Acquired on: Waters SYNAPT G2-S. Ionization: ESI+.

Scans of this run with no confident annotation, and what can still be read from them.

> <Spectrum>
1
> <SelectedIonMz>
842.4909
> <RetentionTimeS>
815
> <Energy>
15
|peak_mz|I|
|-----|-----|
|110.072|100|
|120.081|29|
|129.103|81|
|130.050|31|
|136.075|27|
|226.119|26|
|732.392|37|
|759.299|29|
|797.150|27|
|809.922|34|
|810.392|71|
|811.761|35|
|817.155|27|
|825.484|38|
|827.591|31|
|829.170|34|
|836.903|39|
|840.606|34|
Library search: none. No confident formula. Low-mass fragments fit 129.103 C6H13N2O+, 120.081 C8H10N+, 110.072 C5H8N3+. Commonly read as 120.081 (phenylalanine immonium), 110.072 (histidine immonium), though other structures fit. The spectrum may be mixed.

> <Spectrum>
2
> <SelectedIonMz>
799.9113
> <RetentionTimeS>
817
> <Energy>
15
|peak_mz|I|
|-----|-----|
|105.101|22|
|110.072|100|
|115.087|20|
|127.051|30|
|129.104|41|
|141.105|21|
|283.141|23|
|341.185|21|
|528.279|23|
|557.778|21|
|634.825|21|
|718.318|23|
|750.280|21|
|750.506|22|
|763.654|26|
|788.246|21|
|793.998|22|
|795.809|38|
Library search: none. No confident formula. Low-mass fragments fit 127.051 C5H7N2O2+, 115.087 C5H11N2O+, 110.072 C5H8N3+. Commonly read as 110.072 (histidine immonium), though other structures fit. The spectrum may be mixed.

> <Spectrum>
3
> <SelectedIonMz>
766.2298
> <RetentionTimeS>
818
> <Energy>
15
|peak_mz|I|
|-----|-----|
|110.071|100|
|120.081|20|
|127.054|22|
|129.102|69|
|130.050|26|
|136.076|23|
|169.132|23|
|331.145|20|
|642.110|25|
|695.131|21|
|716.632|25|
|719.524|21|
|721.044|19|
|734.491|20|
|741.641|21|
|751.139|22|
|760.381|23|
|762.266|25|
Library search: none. No confident formula. Low-mass fragments fit 136.076 C8H10NO+, 130.050 C5H8NO3+, 129.102 C6H13N2O+, 120.081 C8H10N+. Commonly read as 136.076 (tyrosine immonium), 120.081 (phenylalanine immonium), though other structures fit. The spectrum may be mixed.

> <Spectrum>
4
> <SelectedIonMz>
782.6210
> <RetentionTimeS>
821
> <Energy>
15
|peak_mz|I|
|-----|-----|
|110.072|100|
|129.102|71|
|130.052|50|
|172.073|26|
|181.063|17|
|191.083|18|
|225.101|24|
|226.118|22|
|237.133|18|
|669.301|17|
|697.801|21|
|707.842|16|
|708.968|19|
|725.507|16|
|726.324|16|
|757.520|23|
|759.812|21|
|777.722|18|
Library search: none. No confident formula. Low-mass fragments fit 110.072 C5H8N3+. Commonly read as 110.072 (histidine immonium), though other structures fit. The spectrum may be mixed.

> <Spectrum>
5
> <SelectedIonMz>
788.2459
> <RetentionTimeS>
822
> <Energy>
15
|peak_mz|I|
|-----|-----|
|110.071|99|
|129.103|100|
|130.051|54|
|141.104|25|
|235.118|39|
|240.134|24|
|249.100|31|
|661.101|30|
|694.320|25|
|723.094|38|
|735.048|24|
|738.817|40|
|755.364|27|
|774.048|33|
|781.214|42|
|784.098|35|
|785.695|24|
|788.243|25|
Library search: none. No confident formula. Low-mass fragments fit 130.051 C5H8NO3+, 129.103 C6H13N2O+, 110.071 C5H8N3+. Commonly read as 110.071 (histidine immonium), though other structures fit. The spectrum may be mixed.

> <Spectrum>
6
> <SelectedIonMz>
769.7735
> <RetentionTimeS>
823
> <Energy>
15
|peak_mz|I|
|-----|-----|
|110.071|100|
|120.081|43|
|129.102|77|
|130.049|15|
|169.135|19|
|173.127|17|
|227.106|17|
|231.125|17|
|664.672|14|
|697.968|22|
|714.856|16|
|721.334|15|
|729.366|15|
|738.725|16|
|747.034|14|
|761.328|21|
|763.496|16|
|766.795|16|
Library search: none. No confident formula. Low-mass fragments fit 120.081 C8H10N+, 110.071 C5H8N3+. Commonly read as 120.081 (phenylalanine immonium), 110.071 (histidine immonium), though other structures fit. The spectrum may be mixed.

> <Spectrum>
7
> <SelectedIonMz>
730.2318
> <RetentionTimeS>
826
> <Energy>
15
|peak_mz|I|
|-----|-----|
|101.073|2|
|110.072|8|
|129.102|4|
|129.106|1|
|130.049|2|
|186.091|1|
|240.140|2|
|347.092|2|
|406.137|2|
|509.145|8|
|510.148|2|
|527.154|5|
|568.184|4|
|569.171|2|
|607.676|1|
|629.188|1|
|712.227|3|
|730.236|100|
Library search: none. No confident formula. Losses from the precursor: H2O to 712.227, C6H10O5 to 568.184. Low-mass fragments fit 110.072 C5H8N3+. Commonly read as 110.072 (histidine immonium), though other structures fit. The spectrum may be mixed.

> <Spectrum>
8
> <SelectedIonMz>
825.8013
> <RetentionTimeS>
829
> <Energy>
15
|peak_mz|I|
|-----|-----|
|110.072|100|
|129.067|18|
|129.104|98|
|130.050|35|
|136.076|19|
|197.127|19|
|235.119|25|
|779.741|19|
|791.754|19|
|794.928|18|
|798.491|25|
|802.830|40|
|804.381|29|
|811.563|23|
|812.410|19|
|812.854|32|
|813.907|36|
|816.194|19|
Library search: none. No confident formula. Low-mass fragments fit 136.076 C8H10NO+, 130.050 C5H8NO3+, 129.067 C5H9N2O2+, 110.072 C5H8N3+. Commonly read as 136.076 (tyrosine immonium), 110.072 (histidine immonium), though other structures fit. The spectrum may be mixed.

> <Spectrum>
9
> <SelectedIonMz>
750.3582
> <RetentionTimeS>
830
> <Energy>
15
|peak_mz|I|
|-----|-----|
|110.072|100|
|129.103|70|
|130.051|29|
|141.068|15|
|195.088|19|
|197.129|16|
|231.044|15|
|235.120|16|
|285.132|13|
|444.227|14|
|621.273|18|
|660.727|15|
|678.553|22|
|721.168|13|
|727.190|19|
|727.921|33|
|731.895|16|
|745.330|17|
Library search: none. No confident formula. Low-mass fragments fit 129.103 C6H13N2O+, 110.072 C5H8N3+. Commonly read as 110.072 (histidine immonium), though other structures fit. The spectrum may be mixed.

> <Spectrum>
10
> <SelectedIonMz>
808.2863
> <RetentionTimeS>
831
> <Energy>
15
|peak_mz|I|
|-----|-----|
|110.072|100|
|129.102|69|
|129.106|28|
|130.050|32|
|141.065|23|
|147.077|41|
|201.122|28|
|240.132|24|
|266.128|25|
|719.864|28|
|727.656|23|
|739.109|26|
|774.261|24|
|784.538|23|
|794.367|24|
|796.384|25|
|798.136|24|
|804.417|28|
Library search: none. No confident formula. Low-mass fragments fit 147.077 C5H11N2O3+, 130.050 C5H8NO3+, 110.072 C5H8N3+. Commonly read as 110.072 (histidine immonium), though other structures fit. The spectrum may be mixed.

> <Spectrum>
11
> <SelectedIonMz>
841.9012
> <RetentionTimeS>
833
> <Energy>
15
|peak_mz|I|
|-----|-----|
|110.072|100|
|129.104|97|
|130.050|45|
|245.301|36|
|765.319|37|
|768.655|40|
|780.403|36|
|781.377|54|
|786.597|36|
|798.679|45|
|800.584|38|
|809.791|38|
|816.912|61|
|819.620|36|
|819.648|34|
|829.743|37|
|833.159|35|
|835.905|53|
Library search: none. No confident formula. Low-mass fragments fit 130.050 C5H8NO3+, 110.072 C5H8N3+. Commonly read as 110.072 (histidine immonium), though other structures fit. The spectrum may be mixed.

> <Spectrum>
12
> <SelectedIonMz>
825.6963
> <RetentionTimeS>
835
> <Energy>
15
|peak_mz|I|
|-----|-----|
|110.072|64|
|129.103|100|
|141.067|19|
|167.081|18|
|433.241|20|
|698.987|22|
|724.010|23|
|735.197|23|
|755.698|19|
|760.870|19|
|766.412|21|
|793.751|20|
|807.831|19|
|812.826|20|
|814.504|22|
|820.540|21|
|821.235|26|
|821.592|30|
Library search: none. No confident formula. Low-mass fragments fit 141.067 C6H9N2O2+, 129.103 C6H13N2O+, 110.072 C5H8N3+. Commonly read as 110.072 (histidine immonium), though other structures fit. The spectrum may be mixed.

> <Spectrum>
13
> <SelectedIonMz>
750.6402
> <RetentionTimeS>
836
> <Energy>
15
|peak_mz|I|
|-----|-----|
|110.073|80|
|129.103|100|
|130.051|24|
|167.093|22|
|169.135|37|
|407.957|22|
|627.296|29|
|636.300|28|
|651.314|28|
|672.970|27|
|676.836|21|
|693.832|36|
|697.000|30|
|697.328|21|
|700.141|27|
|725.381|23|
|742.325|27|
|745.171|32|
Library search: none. No confident formula. Low-mass fragments fit 169.135 C9H17N2O+, 129.103 C6H13N2O+. The spectrum may be mixed.

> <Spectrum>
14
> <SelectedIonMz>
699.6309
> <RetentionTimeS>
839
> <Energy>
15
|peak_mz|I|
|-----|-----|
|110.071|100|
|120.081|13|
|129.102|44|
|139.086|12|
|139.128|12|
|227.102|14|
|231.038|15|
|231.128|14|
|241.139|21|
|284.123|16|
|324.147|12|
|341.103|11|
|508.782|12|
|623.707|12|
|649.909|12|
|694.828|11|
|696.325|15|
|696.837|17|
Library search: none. Candidate ion formulas, none certain: C39H80N8NaO+ (42% of fragment height). Top candidate: [M+Na]+ of C39H80N8O. Under C39H80N8NaO+: fragment formulas: 139.086 C7H11N2O+, 129.102 C6H13N2O+, 120.081 C8H10N+, 110.071 C5H8N3+. The spectrum may be mixed.

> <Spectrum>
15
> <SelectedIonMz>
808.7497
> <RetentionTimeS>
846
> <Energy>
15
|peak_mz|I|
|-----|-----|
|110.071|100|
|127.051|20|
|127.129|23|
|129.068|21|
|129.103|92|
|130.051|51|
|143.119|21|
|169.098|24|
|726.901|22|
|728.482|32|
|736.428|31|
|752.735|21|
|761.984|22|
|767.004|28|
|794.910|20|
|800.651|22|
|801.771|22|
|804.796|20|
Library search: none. No confident formula. Low-mass fragments fit 169.098 C8H13N2O2+, 130.051 C5H8NO3+, 129.103 C6H13N2O+, 127.051 C5H7N2O2+, 110.071 C5H8N3+. Commonly read as 110.071 (histidine immonium), though other structures fit. The spectrum may be mixed.

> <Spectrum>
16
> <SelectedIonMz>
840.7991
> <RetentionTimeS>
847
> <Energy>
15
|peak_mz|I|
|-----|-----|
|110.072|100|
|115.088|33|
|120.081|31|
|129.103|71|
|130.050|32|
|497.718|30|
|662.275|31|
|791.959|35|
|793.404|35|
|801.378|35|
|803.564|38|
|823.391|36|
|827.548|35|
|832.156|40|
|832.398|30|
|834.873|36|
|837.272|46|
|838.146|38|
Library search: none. No confident formula. Low-mass fragments fit 129.103 C6H13N2O+, 120.081 C8H10N+, 110.072 C5H8N3+. Commonly read as 120.081 (phenylalanine immonium), 110.072 (histidine immonium), though other structures fit. The spectrum may be mixed.

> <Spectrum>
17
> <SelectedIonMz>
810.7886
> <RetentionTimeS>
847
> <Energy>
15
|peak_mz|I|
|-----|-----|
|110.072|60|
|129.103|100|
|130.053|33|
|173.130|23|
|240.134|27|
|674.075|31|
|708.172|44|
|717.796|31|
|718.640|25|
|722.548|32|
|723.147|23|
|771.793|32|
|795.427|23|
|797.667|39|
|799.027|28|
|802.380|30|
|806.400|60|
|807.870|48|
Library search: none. No confident formula. Low-mass fragments fit 129.103 C6H13N2O+, 110.072 C5H8N3+. Commonly read as 110.072 (histidine immonium), though other structures fit. The spectrum may be mixed.

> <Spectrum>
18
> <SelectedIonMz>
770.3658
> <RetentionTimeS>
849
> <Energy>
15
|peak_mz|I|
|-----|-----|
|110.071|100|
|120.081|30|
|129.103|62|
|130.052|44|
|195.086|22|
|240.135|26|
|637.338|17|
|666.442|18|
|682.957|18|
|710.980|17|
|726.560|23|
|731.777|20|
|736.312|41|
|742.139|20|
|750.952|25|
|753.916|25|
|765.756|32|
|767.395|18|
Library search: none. No confident formula. Low-mass fragments fit 129.103 C6H13N2O+, 120.081 C8H10N+, 110.071 C5H8N3+. Commonly read as 120.081 (phenylalanine immonium), 110.071 (histidine immonium), though other structures fit. The spectrum may be mixed.

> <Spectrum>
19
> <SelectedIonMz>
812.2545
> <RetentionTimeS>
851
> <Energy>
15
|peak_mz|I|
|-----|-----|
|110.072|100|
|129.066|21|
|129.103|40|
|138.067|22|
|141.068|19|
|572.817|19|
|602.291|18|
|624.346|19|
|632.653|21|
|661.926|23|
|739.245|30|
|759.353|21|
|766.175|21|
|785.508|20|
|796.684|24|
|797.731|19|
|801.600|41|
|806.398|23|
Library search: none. No confident formula. Low-mass fragments fit 138.067 C6H8N3O+, 129.103 C6H13N2O+, 129.066 C5H9N2O2+, 110.072 C5H8N3+. Commonly read as 110.072 (histidine immonium), though other structures fit. The spectrum may be mixed.

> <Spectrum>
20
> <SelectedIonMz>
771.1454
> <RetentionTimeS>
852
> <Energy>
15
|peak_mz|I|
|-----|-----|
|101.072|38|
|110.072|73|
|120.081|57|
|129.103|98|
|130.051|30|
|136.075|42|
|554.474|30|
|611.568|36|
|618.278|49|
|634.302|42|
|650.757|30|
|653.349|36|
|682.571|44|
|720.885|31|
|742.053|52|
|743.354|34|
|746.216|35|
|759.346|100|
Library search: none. No confident formula. Low-mass fragments fit 130.051 C5H8NO3+, 129.103 C6H13N2O+, 120.081 C8H10N+, 101.072 C4H9N2O+. Commonly read as 120.081 (phenylalanine immonium), though other structures fit. The spectrum may be mixed.

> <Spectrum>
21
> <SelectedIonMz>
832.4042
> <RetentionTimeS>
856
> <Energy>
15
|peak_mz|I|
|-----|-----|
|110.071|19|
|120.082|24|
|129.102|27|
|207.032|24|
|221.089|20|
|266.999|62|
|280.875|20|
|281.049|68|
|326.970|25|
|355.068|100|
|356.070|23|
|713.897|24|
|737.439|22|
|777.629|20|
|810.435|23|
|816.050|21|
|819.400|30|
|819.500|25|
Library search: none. No confident formula. Low-mass fragments fit 129.102 C6H13N2O+, 110.071 C5H8N3+. Commonly read as 110.071 (histidine immonium), though other structures fit. The spectrum may be mixed.

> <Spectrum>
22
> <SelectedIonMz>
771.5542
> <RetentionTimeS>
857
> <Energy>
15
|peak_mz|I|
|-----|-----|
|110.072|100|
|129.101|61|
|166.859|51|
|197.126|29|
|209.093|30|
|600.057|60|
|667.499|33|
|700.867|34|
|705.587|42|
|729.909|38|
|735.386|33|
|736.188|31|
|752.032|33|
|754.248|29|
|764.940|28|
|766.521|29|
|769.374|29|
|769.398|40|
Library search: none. No confident formula. Low-mass fragments fit 110.072 C5H8N3+. Commonly read as 110.072 (histidine immonium), though other structures fit. The spectrum may be mixed.

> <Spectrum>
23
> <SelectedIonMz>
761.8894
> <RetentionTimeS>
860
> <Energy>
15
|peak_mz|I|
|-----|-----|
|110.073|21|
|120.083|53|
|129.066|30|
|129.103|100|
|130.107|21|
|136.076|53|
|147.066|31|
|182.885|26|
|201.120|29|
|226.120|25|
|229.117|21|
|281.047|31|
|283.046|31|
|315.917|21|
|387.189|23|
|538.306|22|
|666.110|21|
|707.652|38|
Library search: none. No confident formula. Low-mass fragments fit 147.066 C6H11O4+, 136.076 C8H10NO+, 129.066 C5H9N2O2+. Commonly read as 136.076 (tyrosine immonium), though other structures fit. The spectrum may be mixed.

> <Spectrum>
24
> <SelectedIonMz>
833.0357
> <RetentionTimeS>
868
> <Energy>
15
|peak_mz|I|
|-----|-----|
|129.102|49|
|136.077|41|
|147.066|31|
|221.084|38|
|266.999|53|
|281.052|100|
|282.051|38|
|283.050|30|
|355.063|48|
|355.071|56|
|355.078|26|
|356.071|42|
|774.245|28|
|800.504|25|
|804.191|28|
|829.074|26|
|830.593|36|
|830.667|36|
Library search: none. No confident formula. Low-mass fragments fit 147.066 C6H11O4+. The spectrum may be mixed.

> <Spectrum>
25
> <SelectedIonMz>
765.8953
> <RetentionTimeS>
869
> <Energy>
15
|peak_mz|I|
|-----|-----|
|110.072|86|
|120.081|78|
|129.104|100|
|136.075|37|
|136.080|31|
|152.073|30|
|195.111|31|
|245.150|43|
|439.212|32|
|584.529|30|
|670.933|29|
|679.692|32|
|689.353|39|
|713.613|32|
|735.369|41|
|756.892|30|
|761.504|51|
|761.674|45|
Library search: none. No confident formula. Low-mass fragments fit 120.081 C8H10N+. Commonly read as 120.081 (phenylalanine immonium), though other structures fit. The spectrum may be mixed.
